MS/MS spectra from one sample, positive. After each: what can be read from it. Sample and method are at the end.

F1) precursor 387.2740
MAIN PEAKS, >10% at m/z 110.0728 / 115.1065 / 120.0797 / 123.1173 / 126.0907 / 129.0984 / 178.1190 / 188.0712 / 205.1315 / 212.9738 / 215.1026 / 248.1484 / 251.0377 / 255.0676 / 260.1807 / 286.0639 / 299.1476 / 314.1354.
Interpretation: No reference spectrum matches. No confident formula. Small ions: 123.1173 C9H15+. RT = 222 s

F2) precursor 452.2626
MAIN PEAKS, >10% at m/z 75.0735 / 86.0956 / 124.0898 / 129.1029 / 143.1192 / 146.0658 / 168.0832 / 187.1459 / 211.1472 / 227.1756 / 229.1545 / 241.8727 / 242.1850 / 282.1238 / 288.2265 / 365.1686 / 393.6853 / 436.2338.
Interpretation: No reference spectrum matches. No confident formula. Small ions: 129.1029 C6H13N2O+, 86.0956 C5H12N+. Commonly read as 86.0956 (leucine or isoleucine immonium), though other structures fit. RT = 233 s

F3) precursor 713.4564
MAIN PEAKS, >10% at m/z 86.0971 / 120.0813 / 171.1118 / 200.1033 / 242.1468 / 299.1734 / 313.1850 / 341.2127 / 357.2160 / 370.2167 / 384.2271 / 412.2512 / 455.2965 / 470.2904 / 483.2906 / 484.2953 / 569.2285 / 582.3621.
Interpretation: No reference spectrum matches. No confident formula. Small ions: 120.0813 C8H10N+, 86.0971 C5H12N+. Commonly read as 120.0813 (phenylalanine immonium), 86.0971 (leucine or isoleucine immonium), though other structures fit. RT = 237 s

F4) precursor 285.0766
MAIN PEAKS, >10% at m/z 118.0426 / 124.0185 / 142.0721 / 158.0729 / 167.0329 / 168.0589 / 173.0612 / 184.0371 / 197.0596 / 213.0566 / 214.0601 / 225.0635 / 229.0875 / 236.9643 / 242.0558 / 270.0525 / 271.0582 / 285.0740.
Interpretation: Likely formula C16H12O5 ([M+H]+, ion C16H13O5+). RT = 268 s

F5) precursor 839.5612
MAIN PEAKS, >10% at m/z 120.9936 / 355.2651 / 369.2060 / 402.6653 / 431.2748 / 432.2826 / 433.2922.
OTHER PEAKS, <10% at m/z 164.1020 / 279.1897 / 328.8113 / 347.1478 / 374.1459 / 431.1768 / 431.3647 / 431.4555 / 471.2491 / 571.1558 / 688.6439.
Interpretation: Tentative composition C48H80NaO10+. (p = 0.57). RT = 306 s.
Peak formulas, by exact mass: 369.2060 C23H29O4+; 355.2651 C24H35O2+

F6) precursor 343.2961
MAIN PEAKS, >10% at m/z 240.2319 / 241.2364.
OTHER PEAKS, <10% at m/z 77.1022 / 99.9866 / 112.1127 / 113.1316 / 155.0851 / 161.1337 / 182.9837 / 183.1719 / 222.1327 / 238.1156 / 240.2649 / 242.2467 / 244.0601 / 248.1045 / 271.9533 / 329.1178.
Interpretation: Tentative composition C19H39N2O3+. (p = 0.90). RT = 329 s.
Peak formulas, by exact mass: 242.2467 C15H32NO+; 240.2319 C15H30NO+; 155.0851 C12H11+; 113.1316 C8H17+; 112.1127 C7H14N+

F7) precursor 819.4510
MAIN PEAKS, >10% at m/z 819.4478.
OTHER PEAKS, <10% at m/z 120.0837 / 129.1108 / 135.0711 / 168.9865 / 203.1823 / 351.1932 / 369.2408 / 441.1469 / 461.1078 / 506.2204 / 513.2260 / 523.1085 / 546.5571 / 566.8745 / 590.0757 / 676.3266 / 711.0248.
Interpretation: Tentative composition C42H68NaO14+. This scan alone may not settle the call. RT = 338 s

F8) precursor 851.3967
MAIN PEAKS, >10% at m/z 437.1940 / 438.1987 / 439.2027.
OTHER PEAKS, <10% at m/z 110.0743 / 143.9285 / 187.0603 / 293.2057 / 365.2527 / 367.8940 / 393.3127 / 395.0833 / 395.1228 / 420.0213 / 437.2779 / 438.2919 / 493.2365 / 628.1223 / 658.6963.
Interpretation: Tentative composition C48H60NaO12+. This scan alone may not settle the call. (p = 0.71). RT = 368 s.
Peak formulas, by exact mass: 439.2027 C31H28NaO+; 393.3127 C26H42NaO+; 365.2527 C18H37O7+; 187.0603 C8H11O5+

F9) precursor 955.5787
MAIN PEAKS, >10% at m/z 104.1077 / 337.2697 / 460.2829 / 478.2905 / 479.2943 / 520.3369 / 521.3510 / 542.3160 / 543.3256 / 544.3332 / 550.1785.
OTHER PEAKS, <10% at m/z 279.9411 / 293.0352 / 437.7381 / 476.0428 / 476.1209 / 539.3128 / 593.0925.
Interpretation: Tentative composition C46H89N2O14P2+. This scan alone may not settle the call. (p = 0.81). RT = 394 s.
Peak formulas, by exact mass: 550.1785 C19H38NO13P2+; 543.3256 C27H47N2O9+; 337.2697 C16H37N2O5+; 279.9411 C6H4NO8P2+; 104.1077 C5H14NO+

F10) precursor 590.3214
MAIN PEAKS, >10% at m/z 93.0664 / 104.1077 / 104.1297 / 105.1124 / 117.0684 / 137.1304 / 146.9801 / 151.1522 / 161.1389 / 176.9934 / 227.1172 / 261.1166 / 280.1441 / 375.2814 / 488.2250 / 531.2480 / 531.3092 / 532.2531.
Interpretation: Tentatively the lipid LPC 22:6 (C30H50NO7P, [M+Na]+). (p = 0.54). RT = 397 s.
Peak formulas, by exact mass: 531.2480 C27H41NaO7P+ (C3H9N lost); 176.9934 C3H7NaO5P+; 104.1077 C5H14NO+

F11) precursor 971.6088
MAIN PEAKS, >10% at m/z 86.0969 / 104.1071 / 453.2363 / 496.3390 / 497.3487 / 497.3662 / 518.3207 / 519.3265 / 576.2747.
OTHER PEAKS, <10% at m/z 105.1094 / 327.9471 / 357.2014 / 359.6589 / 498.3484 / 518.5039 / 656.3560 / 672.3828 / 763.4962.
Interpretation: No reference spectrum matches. No confident formula. Small ions: 104.1071 C5H14NO+, 86.0969 C5H12N+. Commonly read as 104.1071 (choline), though other structures fit. RT = 409 s

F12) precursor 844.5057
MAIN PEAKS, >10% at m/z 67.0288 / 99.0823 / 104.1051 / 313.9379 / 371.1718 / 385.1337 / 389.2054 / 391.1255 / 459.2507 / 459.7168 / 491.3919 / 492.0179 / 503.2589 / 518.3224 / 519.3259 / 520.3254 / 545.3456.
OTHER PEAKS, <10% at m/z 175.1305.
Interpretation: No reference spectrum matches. No confident formula. Small ions: 67.0288 C3H3N2+. RT = 412 s

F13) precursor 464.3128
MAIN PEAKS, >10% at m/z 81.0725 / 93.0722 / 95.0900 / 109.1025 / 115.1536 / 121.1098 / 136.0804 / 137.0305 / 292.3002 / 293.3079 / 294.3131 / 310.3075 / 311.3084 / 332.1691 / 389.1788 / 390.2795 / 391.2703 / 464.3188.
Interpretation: Tentatively the lipid LPE O-18:2 (C23H46NO6P, [M+H]+). RT = 425 s

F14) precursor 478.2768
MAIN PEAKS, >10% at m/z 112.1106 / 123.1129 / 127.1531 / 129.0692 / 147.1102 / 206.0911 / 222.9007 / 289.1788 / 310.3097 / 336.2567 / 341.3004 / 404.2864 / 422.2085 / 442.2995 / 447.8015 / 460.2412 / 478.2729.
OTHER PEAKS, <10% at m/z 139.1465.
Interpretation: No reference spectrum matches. No confident formula. Losses from the precursor: HCl to 442.2995. Small ions: 129.0692 C10H9+. RT = 444 s

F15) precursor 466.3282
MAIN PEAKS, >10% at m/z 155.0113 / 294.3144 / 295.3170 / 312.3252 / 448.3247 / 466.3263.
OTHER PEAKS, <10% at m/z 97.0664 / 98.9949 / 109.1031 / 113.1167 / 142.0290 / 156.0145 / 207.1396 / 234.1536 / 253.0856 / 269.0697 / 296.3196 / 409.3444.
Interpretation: Tentatively the lipid LPE O-18:1 (C23H48NO6P, [M+H]+). (p = 0.57). RT = 458 s.
Peak formulas, by exact mass: 466.3263 precursor; 312.3252 C20H42NO+; 294.3144 C20H40N+; 155.0113 C3H8O5P+

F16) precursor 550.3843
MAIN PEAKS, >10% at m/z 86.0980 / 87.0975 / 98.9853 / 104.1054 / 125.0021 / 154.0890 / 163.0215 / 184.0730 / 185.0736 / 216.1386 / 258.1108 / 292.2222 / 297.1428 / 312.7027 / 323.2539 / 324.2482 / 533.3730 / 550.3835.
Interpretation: Tentatively the lipid LPC 20:1 or its isomer PC O-20:1 (C28H56NO7P, [M+H]+). RT = 459 s

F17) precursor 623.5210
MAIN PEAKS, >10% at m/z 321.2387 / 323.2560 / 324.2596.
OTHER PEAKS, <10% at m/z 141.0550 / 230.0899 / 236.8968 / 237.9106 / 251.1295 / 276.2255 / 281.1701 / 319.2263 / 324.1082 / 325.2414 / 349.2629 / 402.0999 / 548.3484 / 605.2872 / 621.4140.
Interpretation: Ion formula C36H72NaO6+; adduct and structure open. This scan alone may not settle the call. (p = 0.92). RT = 461 s.
Peak formulas, by exact mass: 323.2560 C18H36NaO3+; 321.2387 C18H34NaO3+

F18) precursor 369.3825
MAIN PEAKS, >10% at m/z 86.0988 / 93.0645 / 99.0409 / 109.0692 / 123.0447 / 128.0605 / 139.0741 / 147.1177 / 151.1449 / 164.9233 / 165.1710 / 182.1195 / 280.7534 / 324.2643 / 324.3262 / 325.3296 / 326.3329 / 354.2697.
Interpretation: Tentative composition C23H49N2O+. Some main peaks are unassigned, so the spectrum may be mixed. RT = 473 s

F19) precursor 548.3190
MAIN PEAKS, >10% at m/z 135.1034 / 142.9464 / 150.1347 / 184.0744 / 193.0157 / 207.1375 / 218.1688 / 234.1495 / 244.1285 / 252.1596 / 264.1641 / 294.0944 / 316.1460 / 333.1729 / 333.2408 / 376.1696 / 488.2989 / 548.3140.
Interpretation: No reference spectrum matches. No confident formula. Losses from the precursor: C2H4O2 to 488.2989. RT = 479 s

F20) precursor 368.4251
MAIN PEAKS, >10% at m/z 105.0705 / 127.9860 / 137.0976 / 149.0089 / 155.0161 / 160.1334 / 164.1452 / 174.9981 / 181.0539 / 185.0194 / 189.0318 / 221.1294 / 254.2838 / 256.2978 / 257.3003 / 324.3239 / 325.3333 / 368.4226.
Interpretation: Tentative composition C25H54N+. Some main peaks are unassigned, so the spectrum may be mixed. RT = 496 s

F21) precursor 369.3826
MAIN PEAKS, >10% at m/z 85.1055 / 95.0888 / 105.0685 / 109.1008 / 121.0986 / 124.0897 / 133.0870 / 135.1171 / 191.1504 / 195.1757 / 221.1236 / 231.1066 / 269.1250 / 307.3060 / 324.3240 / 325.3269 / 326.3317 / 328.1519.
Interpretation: Tentative composition C23H49N2O+. RT = 511 s

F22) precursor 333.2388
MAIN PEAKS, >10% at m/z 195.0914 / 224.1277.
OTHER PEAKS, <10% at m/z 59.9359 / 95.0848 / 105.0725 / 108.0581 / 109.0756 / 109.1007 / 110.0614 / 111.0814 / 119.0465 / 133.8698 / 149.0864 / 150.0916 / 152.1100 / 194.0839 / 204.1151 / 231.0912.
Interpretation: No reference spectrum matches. No confident formula. Small ions: 111.0814 C7H11O+, 109.1007 C8H13+, 109.0756 C6H9N2+, 95.0848 C7H11+. RT = 512 s

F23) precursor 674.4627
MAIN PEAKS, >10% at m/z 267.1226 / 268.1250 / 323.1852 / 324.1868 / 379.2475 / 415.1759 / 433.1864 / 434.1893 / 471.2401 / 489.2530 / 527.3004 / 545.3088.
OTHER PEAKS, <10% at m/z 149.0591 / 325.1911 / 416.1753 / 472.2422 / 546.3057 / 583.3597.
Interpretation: [M+NH4]+ of C39H60O8, probably CC(C)(C)c1cc(CCC(=O)OCC(CO)(CO)COC(=O)CCc2cc(C(C)(C)C)c(O)c(C(C)(C)C)c2)cc(C(C)(C)C)c1O. (p = 0.77). RT = 516 s.
Peak formulas, by exact mass: 546.3057 C30H44NO8+; 545.3088 C31H45O8+; 433.1864 C23H29O8+; 379.2475 C22H35O5+; 323.1852 C18H27O5+; 267.1226 C14H19O5+; 149.0591 C9H9O2+
Ranked candidates for C39H60O8 [M+NH4]+: CC(C)(C)c1cc(CCC(=O)OCC(CO)(CO)COC(=O)CCc2cc(C(C)(C)C)c(O)c(C(C)(C)C)c2)cc(C(C)(C)C)c1O (0.77); something else (0.23)

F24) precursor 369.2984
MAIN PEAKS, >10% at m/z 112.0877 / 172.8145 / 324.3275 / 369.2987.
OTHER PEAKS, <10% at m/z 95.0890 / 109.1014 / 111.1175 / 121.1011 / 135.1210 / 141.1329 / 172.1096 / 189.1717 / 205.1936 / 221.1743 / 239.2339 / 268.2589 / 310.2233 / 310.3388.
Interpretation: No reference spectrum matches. No confident formula. Small ions: 121.1011 C9H13+, 111.1175 C8H15+, 109.1014 C8H13+. RT = 522 s

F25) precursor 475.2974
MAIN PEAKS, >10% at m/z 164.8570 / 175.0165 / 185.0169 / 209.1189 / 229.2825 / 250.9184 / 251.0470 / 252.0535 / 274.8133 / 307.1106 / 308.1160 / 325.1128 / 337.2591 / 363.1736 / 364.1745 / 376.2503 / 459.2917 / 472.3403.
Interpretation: Likely formula C28H43O4P ([M+H]+, ion C28H44O4P+). RT = 523 s

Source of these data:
Sample origin: Mus musculus
Acquired on: maXis
Preparation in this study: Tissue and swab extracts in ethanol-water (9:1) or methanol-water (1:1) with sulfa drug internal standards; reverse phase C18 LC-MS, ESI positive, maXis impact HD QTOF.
This injection: sex: female; genotype: specific pathogen free; method: extraction ethanol-water (9:1); C18 positive ESI; extract: ethanol-water (9:1); health: healthy
Dataset: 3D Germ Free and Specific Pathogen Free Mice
